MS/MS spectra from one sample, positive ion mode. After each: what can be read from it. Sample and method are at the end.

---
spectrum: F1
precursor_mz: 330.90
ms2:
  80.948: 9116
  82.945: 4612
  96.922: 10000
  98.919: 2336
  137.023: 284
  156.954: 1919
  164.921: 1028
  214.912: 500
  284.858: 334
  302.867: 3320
Likely inorganic or metal-containing ion. Eluted at 37 s.

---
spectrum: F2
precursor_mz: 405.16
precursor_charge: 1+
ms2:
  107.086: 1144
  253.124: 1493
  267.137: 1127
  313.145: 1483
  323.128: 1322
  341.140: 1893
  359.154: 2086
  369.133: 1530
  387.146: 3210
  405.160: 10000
Low-mass fragments fit 107.086 C8H11+. Eluted at 247 s.

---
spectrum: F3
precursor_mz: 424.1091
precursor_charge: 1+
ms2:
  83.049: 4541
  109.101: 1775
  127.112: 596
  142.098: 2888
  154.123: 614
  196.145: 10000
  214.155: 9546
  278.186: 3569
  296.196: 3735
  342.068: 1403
Low-mass fragments fit 154.123 C9H16NO+, 142.098 C6H12N3O+, 127.112 C8H15O+, 109.101 C8H13+, 83.049 C5H7O+. Eluted at 403 s.

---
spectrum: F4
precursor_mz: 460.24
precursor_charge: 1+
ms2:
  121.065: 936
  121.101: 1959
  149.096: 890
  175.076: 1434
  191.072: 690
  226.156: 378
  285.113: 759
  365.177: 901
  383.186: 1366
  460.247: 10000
Low-mass fragments fit 149.096 C10H13O+, 121.101 C9H13+, 121.065 C8H9O+. Eluted at 429 s.

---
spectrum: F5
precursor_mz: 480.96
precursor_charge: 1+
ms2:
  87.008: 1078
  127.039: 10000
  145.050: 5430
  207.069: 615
Low-mass fragments fit 145.050 C6H9O4+, 127.039 C6H7O3+, 87.008 C3H3O3+. Eluted at 500 s.

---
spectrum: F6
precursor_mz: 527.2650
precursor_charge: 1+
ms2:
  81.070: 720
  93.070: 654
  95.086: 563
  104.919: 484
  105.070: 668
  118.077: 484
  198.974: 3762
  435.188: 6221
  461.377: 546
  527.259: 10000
Low-mass fragments fit 105.070 C8H9+, 95.086 C7H11+, 93.070 C7H9+, 81.070 C6H9+. Eluted at 606 s.

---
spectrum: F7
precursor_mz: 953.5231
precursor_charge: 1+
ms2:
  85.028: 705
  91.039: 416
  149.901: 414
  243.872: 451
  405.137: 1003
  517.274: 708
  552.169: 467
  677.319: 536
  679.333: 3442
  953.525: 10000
Low-mass fragments fit 91.039 C3H7O3+, 85.028 C4H5O2+. Eluted at 674 s.

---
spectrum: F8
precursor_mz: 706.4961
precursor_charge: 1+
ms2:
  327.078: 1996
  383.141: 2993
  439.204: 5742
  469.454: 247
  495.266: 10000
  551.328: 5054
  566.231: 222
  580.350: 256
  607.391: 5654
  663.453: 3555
Unassigned. Eluted at 727 s.

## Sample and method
Source given for the study: environmental samples
Acquired on: Q Exactive
Material: seawater dissolved organic matter
Method: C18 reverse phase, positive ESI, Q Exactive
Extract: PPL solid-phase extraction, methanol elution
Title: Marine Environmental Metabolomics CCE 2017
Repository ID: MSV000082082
